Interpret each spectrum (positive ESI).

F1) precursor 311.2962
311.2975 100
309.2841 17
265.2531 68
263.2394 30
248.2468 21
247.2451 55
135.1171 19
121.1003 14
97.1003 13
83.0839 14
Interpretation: Losses from the precursor: C2H6O to 265.2531. Elutes at 1.0 min.

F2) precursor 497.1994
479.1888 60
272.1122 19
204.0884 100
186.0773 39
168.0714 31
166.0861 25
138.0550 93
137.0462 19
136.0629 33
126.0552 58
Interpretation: [M+H]+ of C19H32N2O13; a weak lead is (NAG)(NAM)-None, CC(=O)NC1C(OC2C(CO)OC(O)C(NC(C)=O)C2OC(C)C(=O)O)OC(CO)C(O)C1O or something close to it. Likely class: Organooxygen compounds. (p = 0.55). Elutes at 1.1 min.
Assigned peaks: 126.0552: C6H8NO2+; 136.0629: C7H8N2O+•; 137.0462: C7H7NO2+•; 138.0550: C7H8NO2+; 166.0861: C9H12NO2+; 204.0884: C11H12N2O2+•; 272.1122: C12H18NO6+
Structure candidates for C19H32N2O13 [M+H]+, most likely first: (NAG)(NAM)-None, CC(=O)NC1C(OC2C(CO)OC(O)C(NC(C)=O)C2OC(C)C(=O)O)OC(CO)C(O)C1O 0.08; beta-MurNAc-(1->4)-GlcpNAc, CC(=O)NC1C(O)OC(CO)C(OC2OC(CO)C(O)C(OC(C)C(=O)O)C2NC(C)=O)C1O 0.06; something else 0.86

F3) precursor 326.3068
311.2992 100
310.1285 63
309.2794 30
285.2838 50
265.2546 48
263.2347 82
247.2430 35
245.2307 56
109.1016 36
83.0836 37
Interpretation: Composition C20H40NO2+; not identified further. Some main peaks are unassigned, so the spectrum may be mixed. Elutes at 1.2 min.

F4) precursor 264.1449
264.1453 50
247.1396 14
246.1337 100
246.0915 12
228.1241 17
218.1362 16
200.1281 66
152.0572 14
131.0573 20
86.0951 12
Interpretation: Best ion formula, uncertain: C11H22NO6+. This scan alone may not settle the call. (p = 0.88). Elutes at 1.0 min.
Assigned peaks: 200.1281: C10H18NO3+ (CH2O2 + H2O lost); 246.1337: C11H20NO5+ (H2O lost); 264.1453: precursor

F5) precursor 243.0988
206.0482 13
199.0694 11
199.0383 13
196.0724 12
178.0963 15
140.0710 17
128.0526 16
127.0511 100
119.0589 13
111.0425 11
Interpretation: Best ion formula, uncertain: C10H15N2O5+. This scan alone may not settle the call. Elutes at 1.0 min.

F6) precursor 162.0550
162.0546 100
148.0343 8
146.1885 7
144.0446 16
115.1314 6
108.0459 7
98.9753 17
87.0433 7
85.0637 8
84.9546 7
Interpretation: Best ion formula, uncertain: C9H8NO2+. This scan alone may not settle the call. Elutes at 1.1 min.

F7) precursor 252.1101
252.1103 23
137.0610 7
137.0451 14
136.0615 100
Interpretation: Tentatively Deoxyadenosine, Nc1ncnc2c1ncn2C1CC(O)C(CO)O1 (C10H13N5O3, [M+H]+). (p = 0.54). Elutes at 1.0 min.
Assigned peaks: 136.0615: C5H6N5+; 137.0451: C5H5N4O+; 252.1103: precursor
Structure candidates for C10H13N5O3 [M+H]+, most likely first: Deoxyadenosine, Nc1ncnc2c1ncn2C1CC(O)C(CO)O1 0.54; 5'-deoxyadenosine, CC1OC(n2cnc3c(N)ncnc32)C(O)C1O 0.05; something else 0.41

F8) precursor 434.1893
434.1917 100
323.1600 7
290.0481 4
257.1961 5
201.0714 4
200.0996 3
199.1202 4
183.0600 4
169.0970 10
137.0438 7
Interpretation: Fragments with one fitting formula: 169.0970 C8H13N2O2+. Elutes at 1.1 min.

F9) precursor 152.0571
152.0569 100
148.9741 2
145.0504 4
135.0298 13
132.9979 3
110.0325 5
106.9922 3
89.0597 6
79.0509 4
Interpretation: Composition C5H6N5O+; not identified further. Elutes at 1.0 min.

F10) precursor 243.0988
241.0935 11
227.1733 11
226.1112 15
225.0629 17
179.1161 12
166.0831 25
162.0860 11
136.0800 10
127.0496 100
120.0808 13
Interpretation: Best ion formula, uncertain: C10H15N2O5+. (p = 0.86). Elutes at 1.1 min.
Assigned peaks: 120.0808: C8H10N+; 127.0496: C5H7N2O2+; 225.0629: C10H11NO5+•

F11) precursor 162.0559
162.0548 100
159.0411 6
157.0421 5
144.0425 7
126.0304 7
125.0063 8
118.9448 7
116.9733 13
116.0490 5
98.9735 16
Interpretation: Best ion formula, uncertain: C9H8NO2+. Elutes at 1.1 min.

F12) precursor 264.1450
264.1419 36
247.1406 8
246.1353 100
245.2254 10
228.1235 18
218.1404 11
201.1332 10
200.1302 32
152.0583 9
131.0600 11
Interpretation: Composition C11H22NO6+; not identified further. This scan alone may not settle the call. Elutes at 1.0 min.

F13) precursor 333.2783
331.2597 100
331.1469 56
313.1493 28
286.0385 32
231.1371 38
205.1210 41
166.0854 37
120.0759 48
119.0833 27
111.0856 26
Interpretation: Not annotated. Elutes at 1.0 min.

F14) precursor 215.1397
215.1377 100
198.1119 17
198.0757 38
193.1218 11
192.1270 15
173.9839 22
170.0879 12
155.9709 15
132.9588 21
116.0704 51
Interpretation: Best ion formula, uncertain: C10H19N2O3+. Elutes at 1.3 min.

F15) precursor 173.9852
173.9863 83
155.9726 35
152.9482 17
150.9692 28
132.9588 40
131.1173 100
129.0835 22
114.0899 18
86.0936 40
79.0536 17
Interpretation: Best ion formula, uncertain: C5H4NO4S+. This scan alone may not settle the call. Elutes at 1.3 min.

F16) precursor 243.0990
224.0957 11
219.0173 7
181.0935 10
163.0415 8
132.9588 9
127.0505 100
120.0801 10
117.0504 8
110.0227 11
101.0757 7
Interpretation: Best ion formula, uncertain: C10H15N2O5+. (p = 0.86). Elutes at 1.2 min.
Assigned peaks: 110.0227: C5H4NO2+; 120.0801: C8H10N+; 127.0505: C5H7N2O2+
Structure candidates for C10H14N2O5 [M+H]+, most likely first: Thymidine, Cc1cn(C2CC(O)C(CO)O2)c(=O)[nH]c1=O 0.19; something else 0.81

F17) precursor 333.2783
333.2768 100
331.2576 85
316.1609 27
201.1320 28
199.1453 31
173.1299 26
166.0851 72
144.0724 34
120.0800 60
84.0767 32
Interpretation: Fragments with one fitting formula: 120.0800 C8H10N+. Often a marker: 120.0800 (phenylalanine immonium); isomers are possible. Elutes at 1.2 min.

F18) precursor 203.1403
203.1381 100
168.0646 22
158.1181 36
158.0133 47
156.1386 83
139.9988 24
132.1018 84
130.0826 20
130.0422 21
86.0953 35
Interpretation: Composition C9H19N2O3+; not identified further. This scan alone may not settle the call. Elutes at 1.0 min.

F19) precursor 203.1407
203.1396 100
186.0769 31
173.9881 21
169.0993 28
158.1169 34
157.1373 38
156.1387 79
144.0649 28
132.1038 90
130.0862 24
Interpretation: Composition C9H19N2O3+; not identified further. This scan alone may not settle the call. Elutes at 1.1 min.

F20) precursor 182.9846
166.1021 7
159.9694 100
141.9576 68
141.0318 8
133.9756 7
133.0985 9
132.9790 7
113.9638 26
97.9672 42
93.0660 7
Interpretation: Likely inorganic or metal-containing ion. (p = 0.80). Elutes at 1.2 min.

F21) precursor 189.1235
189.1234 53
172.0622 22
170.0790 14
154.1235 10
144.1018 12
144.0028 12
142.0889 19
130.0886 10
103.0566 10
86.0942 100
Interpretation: Composition C8H17N2O3+; not identified further. This scan alone may not settle the call. Some main peaks are unassigned, so the spectrum may be mixed. Elutes at 1.0 min.

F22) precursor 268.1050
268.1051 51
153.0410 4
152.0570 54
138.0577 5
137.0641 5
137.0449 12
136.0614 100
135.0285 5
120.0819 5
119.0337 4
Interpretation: Likely Adenosine, Nc1ncnc2c1ncn2C1OC(CO)C(O)C1O or a close isomer (C10H13N5O4, [M+H]+). (p = 0.78). Elutes at 1.0 min.
Assigned peaks: 136.0614: C5H6N5+; 137.0449: C5H5N4O+; 152.0570: C5H6N5O+; 153.0410: C5H5N4O2+; 268.1051: precursor
Structure candidates for C10H13N5O4 [M+H]+, most likely first: Adenosine, Nc1ncnc2c1ncn2C1OC(CO)C(O)C1O 0.39; something else 0.61

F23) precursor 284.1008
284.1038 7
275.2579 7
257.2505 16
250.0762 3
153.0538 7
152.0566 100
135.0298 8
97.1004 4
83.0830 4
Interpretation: Ion C10H14N5O5+, likely [M+H]+ of C10H13N5O5; structure open. (p = 0.81). Elutes at 1.1 min.
Assigned peaks: 135.0298: C5H3N4O+; 152.0566: C5H6N5O+

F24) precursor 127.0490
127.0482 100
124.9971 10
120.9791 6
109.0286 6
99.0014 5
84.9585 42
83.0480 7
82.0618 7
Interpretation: Likely inorganic or metal-containing ion. This scan alone may not settle the call. (p = 0.59). Elutes at 1.2 min.

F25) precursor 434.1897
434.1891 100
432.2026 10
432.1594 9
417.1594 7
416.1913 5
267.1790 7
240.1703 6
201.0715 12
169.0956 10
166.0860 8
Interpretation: Not annotated. Elutes at 1.2 min.

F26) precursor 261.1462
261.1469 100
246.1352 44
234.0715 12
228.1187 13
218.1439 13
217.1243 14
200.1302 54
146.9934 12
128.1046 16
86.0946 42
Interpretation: Unassigned. Elutes at 1.0 min.

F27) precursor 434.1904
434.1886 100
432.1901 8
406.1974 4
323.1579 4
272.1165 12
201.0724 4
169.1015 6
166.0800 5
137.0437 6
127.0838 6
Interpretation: Fragments with one fitting formula: 169.1015 C13H13+. Elutes at 1.1 min.

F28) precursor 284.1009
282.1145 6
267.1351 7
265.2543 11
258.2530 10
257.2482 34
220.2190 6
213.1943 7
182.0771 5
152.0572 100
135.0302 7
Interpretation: Ion C10H14N5O5+, likely [M+H]+ of C10H13N5O5; structure open. This scan alone may not settle the call. (p = 0.85). Elutes at 1.2 min.
Assigned peaks: 135.0302: C5H3N4O+; 152.0572: C5H6N5O+

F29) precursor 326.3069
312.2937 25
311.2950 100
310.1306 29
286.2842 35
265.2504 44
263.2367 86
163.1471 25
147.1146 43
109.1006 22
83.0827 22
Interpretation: Composition C20H40NO2+; not identified further. Elutes at 1.1 min.

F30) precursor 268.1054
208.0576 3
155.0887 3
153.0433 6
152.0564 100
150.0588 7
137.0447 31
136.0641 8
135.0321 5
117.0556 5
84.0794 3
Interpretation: Ion C10H14N5O4+, likely [M+H]+ of C10H13N5O4; structure open. This scan alone may not settle the call. (p = 0.70). Elutes at 1.1 min.
Assigned peaks: 137.0447: C5H5N4O+; 152.0564: C5H6N5O+
Structure candidates for C10H13N5O4 [M+H]+, most likely first: 2'-Deoxyguanosine, N=c1nc(O)c2ncn(C3CC(O)C(CO)O3)c2[nH]1 0.23; Nc1nc(=O)c2ncn(C3OC(CO)CC3O)c2[nH]1 0.16; Oxetanocin G, N=c1nc(O)c2ncn(C3OC(CO)C3CO)c2[nH]1 0.09; something else 0.52

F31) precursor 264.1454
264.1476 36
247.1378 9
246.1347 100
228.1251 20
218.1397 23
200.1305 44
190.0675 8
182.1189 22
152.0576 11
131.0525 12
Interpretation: Composition C11H22NO6+; not identified further. This scan alone may not settle the call. Elutes at 1.0 min.

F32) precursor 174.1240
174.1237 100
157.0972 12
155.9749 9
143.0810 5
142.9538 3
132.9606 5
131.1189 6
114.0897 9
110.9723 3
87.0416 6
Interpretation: Best ion formula, uncertain: C7H16N3O2+. Elutes at 0.9 min.

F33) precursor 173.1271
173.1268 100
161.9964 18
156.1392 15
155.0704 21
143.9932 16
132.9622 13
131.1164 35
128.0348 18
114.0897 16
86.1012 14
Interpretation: Losses from the precursor: C2H2O to 131.1164. Elutes at 1.0 min.

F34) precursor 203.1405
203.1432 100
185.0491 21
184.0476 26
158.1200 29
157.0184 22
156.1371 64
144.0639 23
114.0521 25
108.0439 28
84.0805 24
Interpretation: Fragments with one fitting formula: 84.0805 C5H10N+. Often a marker: 84.0805 (lysine or pipecolate immonium); isomers are possible. Elutes at 1.0 min.

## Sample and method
Organism: Mus musculus
Instrument: maXis
Study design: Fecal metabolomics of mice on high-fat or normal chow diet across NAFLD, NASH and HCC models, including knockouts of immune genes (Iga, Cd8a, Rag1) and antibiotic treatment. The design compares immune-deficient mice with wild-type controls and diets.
Genotype: Iga knockout
Material: feces
Extract: ethanol-water (9:1)
Treatment: normal chow diet
Health: no IgA
Method: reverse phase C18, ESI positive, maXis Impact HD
Strain: C57Bl/6
Antibiotics: none
Time: 6 months
Dataset: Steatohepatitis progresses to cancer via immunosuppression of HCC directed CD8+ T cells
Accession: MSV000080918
